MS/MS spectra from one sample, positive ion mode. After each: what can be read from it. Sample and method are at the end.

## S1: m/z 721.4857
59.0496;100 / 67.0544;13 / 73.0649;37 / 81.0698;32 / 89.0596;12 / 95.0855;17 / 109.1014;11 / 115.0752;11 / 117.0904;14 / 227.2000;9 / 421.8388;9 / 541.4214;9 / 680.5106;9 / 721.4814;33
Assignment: Ion C39H70NaO10+, likely [M+Na]+ of C39H70O10; structure open. Retention time: 9.1 min.

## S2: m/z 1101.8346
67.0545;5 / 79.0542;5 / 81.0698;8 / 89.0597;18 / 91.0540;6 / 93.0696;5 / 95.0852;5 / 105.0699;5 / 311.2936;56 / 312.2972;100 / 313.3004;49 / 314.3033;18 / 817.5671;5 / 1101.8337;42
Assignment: By mass alone: 91.0540 C7H7+, 89.0597 C4H9O2+, 81.0698 C6H9+. Possible markers: 89.0597 (polyethylene glycol unit). Retention time: 9.1 min.

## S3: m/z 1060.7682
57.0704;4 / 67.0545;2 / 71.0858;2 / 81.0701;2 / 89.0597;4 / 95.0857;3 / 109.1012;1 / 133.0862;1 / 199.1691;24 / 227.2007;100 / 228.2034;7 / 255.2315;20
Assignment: Ion C54H110NO18+, likely [M+NH4]+ of C54H106O18; structure open. Retention time: 9.1 min.
Ranked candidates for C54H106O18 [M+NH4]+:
- CCCCCCCCCCCC(=O)OCCOCCOCCOCCOCCOCCOCCOCCOCCOCCOCCOCCOCCOCCOCCOC(=O)CCCCCCCCCCC (in silico), p=12%
- CCCCCCCCCCCCCC(=O)OCCOCCOCCOCCOCCOCCOCCOCCOCCOCCOCCOCCOCCOCCOCCOC(=O)CCCCCCCCC (in silico), p=5%
- not listed, p=83%

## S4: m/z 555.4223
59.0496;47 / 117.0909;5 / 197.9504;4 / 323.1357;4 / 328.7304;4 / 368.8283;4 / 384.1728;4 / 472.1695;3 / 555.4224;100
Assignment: Ion C30H60NaO7+, likely [M+Na]+ of C30H60O7; structure open. Another ion of the same compound would help confirm this. Retention time: 9.2 min.

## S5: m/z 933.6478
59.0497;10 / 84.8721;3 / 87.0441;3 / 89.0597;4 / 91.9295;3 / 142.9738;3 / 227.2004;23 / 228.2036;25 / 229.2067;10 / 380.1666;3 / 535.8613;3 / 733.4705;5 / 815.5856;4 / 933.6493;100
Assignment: Main product ions: 227.2004 C14H27O2+, 59.0497 C3H7O+. Ion formula probably C48H94NaO15+. Retention time: 9.2 min.

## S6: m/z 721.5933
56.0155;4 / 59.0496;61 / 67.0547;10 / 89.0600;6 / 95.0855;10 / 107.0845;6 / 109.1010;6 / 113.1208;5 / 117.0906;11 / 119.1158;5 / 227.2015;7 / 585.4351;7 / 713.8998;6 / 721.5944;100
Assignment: [M+Na]+ of C42H82O7; a weak lead is CCCCCCCCCCCCCCCCCC(=O)OCCOCCOCCOCCOC(=O)CCCCCCCCCCCCCCC or something close to it. Another ion of the same compound would help confirm this. Retention time: 9.2 min.

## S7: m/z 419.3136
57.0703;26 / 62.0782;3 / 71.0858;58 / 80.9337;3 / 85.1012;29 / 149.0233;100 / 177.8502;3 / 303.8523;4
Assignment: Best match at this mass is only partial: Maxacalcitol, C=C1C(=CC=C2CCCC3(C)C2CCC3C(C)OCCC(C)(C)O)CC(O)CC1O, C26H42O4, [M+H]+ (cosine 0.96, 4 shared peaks). Tentative formulas, best first: C26H43O4+ (80% of fragment height). By mass alone: 85.1012 C6H13+, 71.0858 C5H11+, 57.0703 C4H9+. Retention time: 9.2 min.

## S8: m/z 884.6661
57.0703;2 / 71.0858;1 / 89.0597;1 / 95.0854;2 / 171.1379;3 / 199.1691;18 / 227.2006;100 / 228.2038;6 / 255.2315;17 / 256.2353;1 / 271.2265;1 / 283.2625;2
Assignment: Fragments: 227.2006 C14H27O2+, 199.1691 C12H23O2+. Ion C46H94NO14+, likely [M+NH4]+ of C46H90O14; structure open. Retention time: 9.3 min.
Ranked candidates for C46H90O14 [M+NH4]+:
- CCCCCCCCCCCC(=O)OCCOCCOCCOCCOCCOCCOCCOCCOCCOCCOCCOC(=O)CCCCCCCCCCC, p=30%
- CCCCCCCCCCCCCC(=O)OCCOCCOCCOCCOCCOCCOCCOCCOCCOCCOCCOC(=O)CCCCCCCCC (in silico), p=8%
- not listed, p=62%

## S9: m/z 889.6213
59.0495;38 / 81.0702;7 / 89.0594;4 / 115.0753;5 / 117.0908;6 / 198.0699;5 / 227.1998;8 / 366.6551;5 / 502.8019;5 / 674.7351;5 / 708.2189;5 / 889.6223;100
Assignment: [M+Na]+ of C46H90O14; a weak lead is CCCCCCCCCCCC(=O)OCCOCCOCCOCCOCCOCCOCCOCCOCCOCCOCCOC(=O)CCCCCCCCCCC or something close to it. This scan alone may not settle the call. Retention time: 9.3 min.
Ranked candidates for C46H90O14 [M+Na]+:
- CCCCCCCCCCCC(=O)OCCOCCOCCOCCOCCOCCOCCOCCOCCOCCOCCOC(=O)CCCCCCCCCCC, p=62%
- not listed, p=38%

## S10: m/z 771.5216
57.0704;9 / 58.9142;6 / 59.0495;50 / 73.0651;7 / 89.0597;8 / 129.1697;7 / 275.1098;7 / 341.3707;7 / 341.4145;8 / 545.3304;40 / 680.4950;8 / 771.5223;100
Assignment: By mass alone: 89.0597 C4H9O2+, 59.0495 C3H7O+, 57.0704 C4H9+. Possible markers: 89.0597 (polyethylene glycol unit). Retention time: 9.3 min.

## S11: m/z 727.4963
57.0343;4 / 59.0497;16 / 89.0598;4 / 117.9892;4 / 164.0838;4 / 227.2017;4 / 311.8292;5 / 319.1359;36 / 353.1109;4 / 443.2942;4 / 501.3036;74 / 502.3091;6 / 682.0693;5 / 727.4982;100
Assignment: By mass alone: 89.0598 C4H9O2+, 59.0497 C3H7O+. Retention time: 9.3 min.

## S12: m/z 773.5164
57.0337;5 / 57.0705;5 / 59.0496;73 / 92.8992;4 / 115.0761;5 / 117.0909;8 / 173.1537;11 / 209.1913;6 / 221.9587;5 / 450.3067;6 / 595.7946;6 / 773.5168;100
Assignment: Ion formula probably C40H78KO11+. Another ion of the same compound would help confirm this. Retention time: 9.3 min.

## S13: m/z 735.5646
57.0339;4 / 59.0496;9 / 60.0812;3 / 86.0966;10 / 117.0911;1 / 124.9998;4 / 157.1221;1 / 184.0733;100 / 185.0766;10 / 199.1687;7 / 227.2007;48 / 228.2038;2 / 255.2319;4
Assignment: Tentative formulas, best first: C39H80N2O8P+ (97% of fragment height). The first would be C39H79N2O8P as [M+H]+. By mass alone: 86.0966 C5H12N+, 59.0496 C3H7O+. Retention time: 9.4 min.

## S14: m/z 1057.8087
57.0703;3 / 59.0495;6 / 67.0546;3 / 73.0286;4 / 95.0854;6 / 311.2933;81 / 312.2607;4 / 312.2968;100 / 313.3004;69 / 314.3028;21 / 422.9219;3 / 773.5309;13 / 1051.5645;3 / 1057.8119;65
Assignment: By mass alone: 95.0854 C7H11+, 59.0495 C3H7O+. Retention time: 9.5 min.

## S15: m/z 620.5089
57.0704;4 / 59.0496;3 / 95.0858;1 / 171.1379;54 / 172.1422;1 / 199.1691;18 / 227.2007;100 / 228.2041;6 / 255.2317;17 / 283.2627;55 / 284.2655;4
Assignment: [M+NH4]+ of C34H66O8; a weak lead is CCCCCCCCCCCCCCCC(=O)OCCOCCOCCOCCOCCOC(=O)CCCCCCC or something close to it. Class: Fatty Acyls. Retention time: 9.5 min.
Ranked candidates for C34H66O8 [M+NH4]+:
- CCCCCCCCCCCC(=O)OCCOCCOCCOCCOCCOC(=O)CCCCCCCCCCC, p=30%
- CCCCCCCCCCCCCCCC(=O)OCCOCCOCCOCCOCCOC(=O)CCCCCCC, p=30%
- CCCCCCCCCCCCCCCC(=O)OCCOCCOCCOCCOCCOC(=O)C(CC)CCCC, p=4%
- not listed, p=36%

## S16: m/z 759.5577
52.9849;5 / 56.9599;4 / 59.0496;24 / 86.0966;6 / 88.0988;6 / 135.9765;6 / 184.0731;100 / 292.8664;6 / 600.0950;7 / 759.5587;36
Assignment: By mass alone: 86.0966 C5H12N+, 59.0496 C3H7O+. Retention time: 9.5 min.

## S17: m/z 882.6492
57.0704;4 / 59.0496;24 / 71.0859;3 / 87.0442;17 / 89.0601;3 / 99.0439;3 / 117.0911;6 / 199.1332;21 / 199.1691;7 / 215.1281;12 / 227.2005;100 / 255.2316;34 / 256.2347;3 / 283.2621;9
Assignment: By mass alone: 117.0911 C6H13O2+, 87.0442 C4H7O2+, 59.0496 C3H7O+. Retention time: 9.5 min.

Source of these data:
Organism: Homo sapiens
MS platform: Q Exactive
Study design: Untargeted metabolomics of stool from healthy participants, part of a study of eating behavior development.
Extract: ethanol-water (9:1)
Material: stool
Method: C18 RP-UHPLC, Q Exactive, positive mode
Clinical group: healthy
Dataset: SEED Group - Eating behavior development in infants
Tags: Metabolomics
